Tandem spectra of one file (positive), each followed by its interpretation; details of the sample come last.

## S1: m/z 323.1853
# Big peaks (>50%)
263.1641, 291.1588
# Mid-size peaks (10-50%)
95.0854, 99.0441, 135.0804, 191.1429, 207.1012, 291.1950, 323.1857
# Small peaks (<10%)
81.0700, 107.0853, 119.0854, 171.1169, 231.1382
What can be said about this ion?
C18H27O5+; most likely C18H26O5 as [M+H]+. No structure assigned. Confidence 0.90. Retention time: 610 s.
Peak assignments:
  81.0700 C6H9+
  95.0854 C7H11+
  99.0441 C5H7O2+
  107.0853 C8H11+
  119.0854 C9H11+
  135.0804 C9H11O+
  171.1169 C13H15+
  191.1429 C13H19O+
  207.1012 C12H15O3+
  231.1382 C15H19O2+
  263.1641 C16H23O3+
  291.1588 C17H23O4+
  323.1857 C18H27O5+ precursor

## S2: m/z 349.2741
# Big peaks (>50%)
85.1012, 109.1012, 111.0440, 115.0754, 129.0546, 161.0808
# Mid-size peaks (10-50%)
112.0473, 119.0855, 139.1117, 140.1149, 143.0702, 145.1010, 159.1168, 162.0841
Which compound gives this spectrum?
C22H37O3+; most likely C22H36O3 as [M+H]+. No structure assigned. Confidence 0.84. Retention time: 612 s.
Peak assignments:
  85.1012 C6H13+
  109.1012 C8H13+
  111.0440 C6H7O2+
  115.0754 C6H11O2+
  119.0855 C9H11+
  129.0546 C6H9O3+
  139.1117 C9H15O+
  143.0702 C7H11O3+
  145.1010 C11H13+
  159.1168 C12H15+

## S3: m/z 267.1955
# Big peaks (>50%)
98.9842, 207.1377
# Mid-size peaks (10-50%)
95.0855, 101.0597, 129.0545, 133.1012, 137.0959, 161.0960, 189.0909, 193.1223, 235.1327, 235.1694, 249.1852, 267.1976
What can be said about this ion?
Ion formula C16H27O3+; adduct and structure open. Confidence 0.91. Retention time: 612 s.
Peak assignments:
  95.0855 C7H11+
  101.0597 C5H9O2+
  129.0545 C6H9O3+
  133.1012 C10H13+
  137.0959 C9H13O+
  193.1223 C12H17O2+
  207.1377 C13H19O2+
  235.1694 C15H23O2+
  249.1852 C16H25O2+
  267.1976 C16H27O3+ precursor

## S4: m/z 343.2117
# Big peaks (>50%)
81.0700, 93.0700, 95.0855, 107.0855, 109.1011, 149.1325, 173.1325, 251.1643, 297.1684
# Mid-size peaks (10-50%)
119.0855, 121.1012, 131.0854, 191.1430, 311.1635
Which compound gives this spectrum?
Tentative composition C18H31O6+. Confidence 0.67. Retention time: 613 s.
Peak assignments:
  81.0700 C6H9+
  93.0700 C7H9+
  95.0855 C7H11+
  107.0855 C8H11+
  109.1011 C8H13+
  119.0855 C9H11+
  121.1012 C9H13+
  131.0854 C10H11+
  149.1325 C11H17+
  173.1325 C13H17+
  191.1430 C13H19O+
  251.1643 C15H23O3+

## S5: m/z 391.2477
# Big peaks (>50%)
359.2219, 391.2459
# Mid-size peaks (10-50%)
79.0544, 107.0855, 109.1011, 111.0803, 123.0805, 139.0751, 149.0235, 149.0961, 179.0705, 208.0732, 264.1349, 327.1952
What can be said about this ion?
Tentative composition C23H35O5+. Confidence 0.88. Retention time: 614 s.
Peak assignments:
  79.0544 C6H7+
  107.0855 C8H11+
  109.1011 C8H13+
  111.0803 C7H11O+
  123.0805 C8H11O+
  139.0751 C8H11O2+
  149.0235 C8H5O3+
  149.0961 C10H13O+
  179.0705 C10H11O3+
  208.0732 C11H12O4+•
  264.1349 C15H20O4+•
  327.1952 C21H27O3+
  359.2219 C22H31O4+
  391.2459 C23H35O5+ precursor

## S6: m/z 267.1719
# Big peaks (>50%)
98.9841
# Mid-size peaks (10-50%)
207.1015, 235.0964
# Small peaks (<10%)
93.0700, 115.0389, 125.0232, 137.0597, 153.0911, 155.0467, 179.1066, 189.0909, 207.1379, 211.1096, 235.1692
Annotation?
[M+H]+ of C12H27O4P; best candidate, uncertain: Tributyl phosphate, CCCCOP(=O)(OCCCC)OCCCC. Confidence 0.63. Retention time: 614 s.
Possible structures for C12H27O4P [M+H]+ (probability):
  Tributyl phosphate, CCCCOP(=O)(OCCCC)OCCCC, p=0.63
  Triisobutyl phosphate, CC(C)COP(=O)(OCC(C)C)OCC(C)C, p=0.08
  none of these, p=0.29
Peak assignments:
  98.9841 H4O4P+
  155.0467 C4H12O4P+

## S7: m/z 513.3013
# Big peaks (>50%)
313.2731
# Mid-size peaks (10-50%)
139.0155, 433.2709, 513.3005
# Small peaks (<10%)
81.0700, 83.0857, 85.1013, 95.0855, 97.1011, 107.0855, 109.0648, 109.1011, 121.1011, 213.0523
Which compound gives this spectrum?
Low-mass fragments fit 109.1011 C8H13+, 95.0855 C7H11+, 85.1013 C6H13+, 83.0857 C6H11+, 81.0700 C6H9+. Formula candidates: C29H46NaO4S+ (100% of fragment height). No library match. Retention time: 614 s.

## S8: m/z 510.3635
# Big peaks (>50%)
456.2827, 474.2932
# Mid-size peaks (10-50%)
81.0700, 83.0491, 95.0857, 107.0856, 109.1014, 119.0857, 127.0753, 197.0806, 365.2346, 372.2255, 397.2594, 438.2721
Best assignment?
C25H52NO9+; most likely C25H48O9 as [M+NH4]+. No structure assigned. Retention time: 619 s.

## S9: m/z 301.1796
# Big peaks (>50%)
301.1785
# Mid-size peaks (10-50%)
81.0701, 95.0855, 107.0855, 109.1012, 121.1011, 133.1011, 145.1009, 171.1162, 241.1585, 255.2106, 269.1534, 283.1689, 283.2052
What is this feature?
Ion formula C19H25O3+; adduct and structure open. Confidence 1.00. Retention time: 620 s.
Peak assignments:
  81.0701 C6H9+
  95.0855 C7H11+
  107.0855 C8H11+
  109.1012 C8H13+
  121.1011 C9H13+
  133.1011 C10H13+
  145.1009 C11H13+
  171.1162 C13H15+
  241.1585 C17H21O+
  269.1534 C18H21O2+
  283.1689 C19H23O2+
  301.1785 C19H25O3+ precursor

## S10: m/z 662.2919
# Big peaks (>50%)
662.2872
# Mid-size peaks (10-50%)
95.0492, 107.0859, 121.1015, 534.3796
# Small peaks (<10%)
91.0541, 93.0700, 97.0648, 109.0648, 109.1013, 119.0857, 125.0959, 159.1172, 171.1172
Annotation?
Low-mass fragments fit 171.1172 C13H15+, 159.1172 C12H15+, 125.0959 C8H13O+, 121.1015 C9H13+, 119.0857 C9H11+, 109.1013 C8H13+, 109.0648 C7H9O+, 107.0859 C8H11+, 97.0648 C6H9O+, 95.0492 C6H7O+, 93.0700 C7H9+, 91.0541 C7H7+. No confident formula. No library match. Retention time: 620 s.

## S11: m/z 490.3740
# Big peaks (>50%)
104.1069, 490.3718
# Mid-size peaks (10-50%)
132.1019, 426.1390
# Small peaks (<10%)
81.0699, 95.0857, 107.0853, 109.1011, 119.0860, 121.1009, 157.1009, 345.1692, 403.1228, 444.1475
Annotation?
[M+H]+ of C26H51NO7; a weak lead is LDGCC 16:0, CCCCCCCCCCCCCCCC(=O)OCC(O)COC(OCC[N+](C)(C)C)C(=O)[O-] or something close to it. A better scan would help confirm this. Confidence 0.65. Retention time: 620 s.
Possible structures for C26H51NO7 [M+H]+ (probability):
  LDGCC 16:0, CCCCCCCCCCCCCCCC(=O)OCC(O)COC(OCC[N+](C)(C)C)C(=O)[O-], p=0.65
  none of these, p=0.35
Peak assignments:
  81.0699 C6H9+
  95.0857 C7H11+
  104.1069 C5H14NO+
  109.1011 C8H13+
  119.0860 C9H11+
  132.1019 C6H14NO2+
  490.3718 C26H52NO7+ precursor

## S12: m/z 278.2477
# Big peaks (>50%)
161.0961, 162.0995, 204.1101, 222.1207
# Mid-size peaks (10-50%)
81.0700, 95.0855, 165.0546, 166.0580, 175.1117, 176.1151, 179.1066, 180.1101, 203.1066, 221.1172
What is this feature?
Tentative composition C18H32NO+. Much of the strong signal is not assigned to this ion. Retention time: 621 s.

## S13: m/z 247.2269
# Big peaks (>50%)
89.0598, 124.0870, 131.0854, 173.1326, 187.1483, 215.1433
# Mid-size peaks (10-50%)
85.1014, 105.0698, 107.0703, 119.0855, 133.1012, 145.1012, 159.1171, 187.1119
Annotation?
C14H31O3+; most likely C14H30O3 as [M+H]+. No structure assigned. Retention time: 624 s.

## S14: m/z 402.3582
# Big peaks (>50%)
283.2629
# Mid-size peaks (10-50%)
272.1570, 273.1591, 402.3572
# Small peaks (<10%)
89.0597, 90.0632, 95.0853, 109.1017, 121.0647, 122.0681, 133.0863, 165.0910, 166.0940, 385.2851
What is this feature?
Tentative composition C23H48NO4+. Confidence 0.63. Retention time: 624 s.
Peak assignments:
  121.0647 C8H9O+
  165.0910 C10H13O2+
  283.2629 C18H35O2+
  402.3572 C23H48NO4+ precursor

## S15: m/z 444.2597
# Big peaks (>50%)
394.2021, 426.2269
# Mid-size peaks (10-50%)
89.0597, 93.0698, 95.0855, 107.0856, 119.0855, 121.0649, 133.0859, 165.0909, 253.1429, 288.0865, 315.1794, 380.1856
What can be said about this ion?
C22H38NO8+; most likely C22H34O8 as [M+NH4]+. No structure assigned. A better scan would help confirm this. Confidence 0.93. Retention time: 629 s.
Peak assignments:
  89.0597 C4H9O2+
  93.0698 C7H9+
  95.0855 C7H11+
  107.0856 C8H11+
  119.0855 C9H11+
  121.0649 C8H9O+
  133.0859 C6H13O3+
  165.0909 C10H13O2+
  253.1429 C14H21O4+
  315.1794 C16H27O6+

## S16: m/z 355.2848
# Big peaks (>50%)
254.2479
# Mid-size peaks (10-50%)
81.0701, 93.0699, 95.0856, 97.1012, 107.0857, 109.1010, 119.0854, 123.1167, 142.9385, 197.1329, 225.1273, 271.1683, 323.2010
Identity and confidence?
Tentative composition C21H39O4+. Confidence 0.85. Retention time: 630 s.
Peak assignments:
  81.0701 C6H9+
  93.0699 C7H9+
  95.0856 C7H11+
  97.1012 C7H13+
  107.0857 C8H11+
  109.1010 C8H13+
  119.0854 C9H11+
  123.1167 C9H15+

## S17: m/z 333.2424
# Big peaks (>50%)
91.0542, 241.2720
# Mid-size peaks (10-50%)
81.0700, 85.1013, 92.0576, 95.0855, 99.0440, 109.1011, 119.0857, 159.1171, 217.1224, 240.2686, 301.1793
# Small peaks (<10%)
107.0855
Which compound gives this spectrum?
Ion formula C21H33O3+; adduct and structure open. A better scan would help confirm this. Confidence 0.96. Retention time: 631 s.
Peak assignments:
  81.0700 C6H9+
  85.1013 C6H13+
  91.0542 C7H7+
  95.0855 C7H11+
  99.0440 C5H7O2+
  107.0855 C8H11+
  109.1011 C8H13+
  119.0857 C9H11+
  159.1171 C12H15+
  217.1224 C14H17O2+

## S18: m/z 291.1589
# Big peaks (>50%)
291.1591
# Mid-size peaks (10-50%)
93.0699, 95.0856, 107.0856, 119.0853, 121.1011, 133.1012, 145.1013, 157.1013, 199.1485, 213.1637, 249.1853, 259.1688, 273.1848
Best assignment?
Ion formula C17H23O4+; adduct and structure open. Confidence 0.95. Retention time: 632 s.
Peak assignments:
  93.0699 C7H9+
  95.0856 C7H11+
  107.0856 C8H11+
  119.0853 C9H11+
  121.1011 C9H13+
  133.1012 C10H13+
  145.1013 C11H13+
  157.1013 C12H13+
  199.1485 C15H19+
  213.1637 C16H21+
  291.1591 C17H23O4+ precursor

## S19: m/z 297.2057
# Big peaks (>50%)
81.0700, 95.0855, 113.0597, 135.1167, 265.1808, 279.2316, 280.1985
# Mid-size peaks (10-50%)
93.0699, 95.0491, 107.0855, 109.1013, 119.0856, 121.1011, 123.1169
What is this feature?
Tentative composition C17H29O4+. Confidence 0.52. Retention time: 634 s.
Peak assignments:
  81.0700 C6H9+
  93.0699 C7H9+
  95.0491 C6H7O+
  95.0855 C7H11+
  107.0855 C8H11+
  109.1013 C8H13+
  113.0597 C6H9O2+
  119.0856 C9H11+
  121.1011 C9H13+
  123.1169 C9H15+
  135.1167 C10H15+
  265.1808 C16H25O3+

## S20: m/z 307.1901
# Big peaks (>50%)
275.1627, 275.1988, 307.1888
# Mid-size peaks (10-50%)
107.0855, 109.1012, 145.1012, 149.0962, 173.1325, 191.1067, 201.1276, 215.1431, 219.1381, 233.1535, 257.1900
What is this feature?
Ion formula C18H27O4+; adduct and structure open. Confidence 0.99. Retention time: 634 s.
Peak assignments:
  107.0855 C8H11+
  109.1012 C8H13+
  145.1012 C11H13+
  149.0962 C10H13O+
  173.1325 C13H17+
  191.1067 C12H15O2+
  201.1276 C14H17O+
  215.1431 C15H19O+
  219.1381 C14H19O2+
  233.1535 C15H21O2+
  307.1888 C18H27O4+ precursor

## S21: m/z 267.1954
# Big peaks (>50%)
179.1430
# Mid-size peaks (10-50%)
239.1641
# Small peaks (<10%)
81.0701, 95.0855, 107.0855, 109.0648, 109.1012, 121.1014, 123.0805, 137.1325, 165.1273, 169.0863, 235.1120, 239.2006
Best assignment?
C16H27O3+; most likely C16H26O3 as [M+H]+. No structure assigned. Confidence 0.78. Retention time: 636 s.
Peak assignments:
  81.0701 C6H9+
  95.0855 C7H11+
  109.0648 C7H9O+
  165.1273 C11H17O+
  179.1430 C12H19O+
  239.1641 C14H23O3+
  239.2006 C15H27O2+

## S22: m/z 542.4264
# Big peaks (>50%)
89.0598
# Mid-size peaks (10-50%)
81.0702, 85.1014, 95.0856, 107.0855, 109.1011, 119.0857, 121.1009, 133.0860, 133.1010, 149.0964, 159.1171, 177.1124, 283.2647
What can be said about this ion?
C27H60NO9+; most likely C27H56O9 as [M+NH4]+. No structure assigned. Confidence 0.78. Retention time: 636 s.
Possible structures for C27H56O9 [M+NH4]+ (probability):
  CCCCCCCCCCCOCCOCCOCCOCCOCCOCCOCCOCCO, p=0.27
  none of these, p=0.73
Peak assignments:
  81.0702 C6H9+
  85.1014 C6H13+
  89.0598 C4H9O2+
  95.0856 C7H11+
  107.0855 C8H11+
  109.1011 C8H13+
  119.0857 C9H11+
  121.1009 C9H13+
  133.0860 C6H13O3+
  133.1010 C10H13+
  149.0964 C10H13O+
  159.1171 C12H15+
  177.1124 C8H17O4+

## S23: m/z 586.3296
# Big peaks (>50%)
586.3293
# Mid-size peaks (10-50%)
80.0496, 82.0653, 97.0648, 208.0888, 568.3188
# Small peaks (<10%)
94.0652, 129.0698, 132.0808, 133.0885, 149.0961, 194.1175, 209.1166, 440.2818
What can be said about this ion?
Losses from the precursor: H2O to 568.3188. Formula candidates: C33H49NO6P+ (97% of fragment height). If C33H49NO6P+: main product ions: 568.3188 C33H47NO5P+, 209.1166 C12H17O3+, 194.1175 C11H16NO2+, 149.0961 C10H13O+, 132.0808 C9H10N+, 129.0698 C10H9+, 97.0648 C6H9O+, 94.0652 C6H8N+, 82.0653 C5H8N+, 80.0496 C5H6N+. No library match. Retention time: 637 s.

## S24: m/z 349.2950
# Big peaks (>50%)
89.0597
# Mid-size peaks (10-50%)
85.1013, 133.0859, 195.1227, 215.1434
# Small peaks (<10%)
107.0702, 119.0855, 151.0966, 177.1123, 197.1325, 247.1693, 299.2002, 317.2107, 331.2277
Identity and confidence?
[M+H]+ of C19H40O5; a weak lead is 2-[2-[2-(2-undecoxyethoxy)ethoxy]ethoxy]ethanol, CCCCCCCCCCCOCCOCCOCCOCCO or something close to it. Confidence 0.52. Retention time: 640 s.
Possible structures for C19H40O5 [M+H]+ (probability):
  2-[2-[2-(2-undecoxyethoxy)ethoxy]ethoxy]ethanol, CCCCCCCCCCCOCCOCCOCCOCCO, p=0.52
  2-[2-[2-[2-(3-methyldecoxy)ethoxy]ethoxy]ethoxy]ethanol, CCCCCCCC(C)CCOCCOCCOCCOCCO, p=0.05
  none of these, p=0.43
Peak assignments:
  85.1013 C6H13+
  107.0702 C4H11O3+
  119.0855 C9H11+
  151.0966 C6H15O4+
  195.1227 C8H19O5+

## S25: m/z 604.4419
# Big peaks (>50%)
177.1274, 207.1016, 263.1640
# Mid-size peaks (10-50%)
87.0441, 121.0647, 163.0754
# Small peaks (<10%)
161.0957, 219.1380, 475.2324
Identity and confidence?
C32H62NO9+; most likely C32H58O9 as [M+NH4]+. No structure assigned. Confidence 0.71. Retention time: 642 s.
Peak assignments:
  87.0441 C4H7O2+
  121.0647 C8H9O+
  163.0754 C10H11O2+
  177.1274 C12H17O+
  207.1016 C12H15O3+
  219.1380 C14H19O2+
  263.1640 C16H23O3+

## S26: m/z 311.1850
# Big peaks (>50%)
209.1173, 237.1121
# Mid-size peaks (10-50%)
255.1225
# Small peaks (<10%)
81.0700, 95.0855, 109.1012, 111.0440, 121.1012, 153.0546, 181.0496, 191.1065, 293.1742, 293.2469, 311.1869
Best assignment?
Tentative composition C17H27O5+. Confidence 0.89. Retention time: 643 s.
Peak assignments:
  81.0700 C6H9+
  95.0855 C7H11+
  111.0440 C6H7O2+
  153.0546 C8H9O3+
  181.0496 C9H9O4+
  191.1065 C12H15O2+
  209.1173 C12H17O3+
  237.1121 C13H17O4+
  255.1225 C13H19O5+
  293.1742 C17H25O4+
  311.1869 C17H27O5+ precursor

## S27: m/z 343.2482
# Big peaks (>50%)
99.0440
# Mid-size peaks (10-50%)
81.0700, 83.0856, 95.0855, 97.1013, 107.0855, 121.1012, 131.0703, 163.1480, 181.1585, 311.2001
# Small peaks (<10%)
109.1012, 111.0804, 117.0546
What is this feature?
C19H35O5+; most likely C19H34O5 as [M+H]+. No structure assigned. Confidence 0.82. Retention time: 649 s.
Peak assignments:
  81.0700 C6H9+
  83.0856 C6H11+
  95.0855 C7H11+
  97.1013 C7H13+
  99.0440 C5H7O2+
  107.0855 C8H11+
  109.1012 C8H13+
  111.0804 C7H11O+
  117.0546 C5H9O3+
  121.1012 C9H13+
  131.0703 C6H11O3+
  163.1480 C12H19+
  181.1585 C12H21O+

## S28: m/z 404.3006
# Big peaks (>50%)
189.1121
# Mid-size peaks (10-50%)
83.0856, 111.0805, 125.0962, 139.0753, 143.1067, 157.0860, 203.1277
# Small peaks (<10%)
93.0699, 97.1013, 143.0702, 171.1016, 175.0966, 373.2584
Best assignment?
C21H42NO6+; most likely C21H38O6 as [M+NH4]+. No structure assigned. Confidence 0.89. Retention time: 653 s.
Peak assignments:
  83.0856 C6H11+
  93.0699 C7H9+
  97.1013 C7H13+
  111.0805 C7H11O+
  125.0962 C8H13O+
  139.0753 C8H11O2+
  143.0702 C7H11O3+
  143.1067 C8H15O2+
  157.0860 C8H13O3+
  171.1016 C9H15O3+
  175.0966 C8H15O4+
  189.1121 C9H17O4+
  203.1277 C10H19O4+
  373.2584 C20H37O6+

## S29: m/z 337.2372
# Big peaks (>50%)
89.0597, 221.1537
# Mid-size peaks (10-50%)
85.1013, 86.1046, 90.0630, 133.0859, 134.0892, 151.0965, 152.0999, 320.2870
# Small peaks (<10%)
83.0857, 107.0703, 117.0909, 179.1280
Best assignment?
C20H33O4+; most likely C20H32O4 as [M+H]+. No structure assigned. Confidence 0.87. Retention time: 654 s.
Peak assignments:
  85.1013 C6H13+
  107.0703 C4H11O3+
  117.0909 C6H13O2+
  151.0965 C6H15O4+
  221.1537 C14H21O2+

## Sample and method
Source given for the study: environmental samples
Mass spectrometer: Q Exactive
Sample: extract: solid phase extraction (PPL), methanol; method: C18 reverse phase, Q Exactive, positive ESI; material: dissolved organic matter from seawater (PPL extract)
Study: Lab ETNP 2017 and 2018
MassIVE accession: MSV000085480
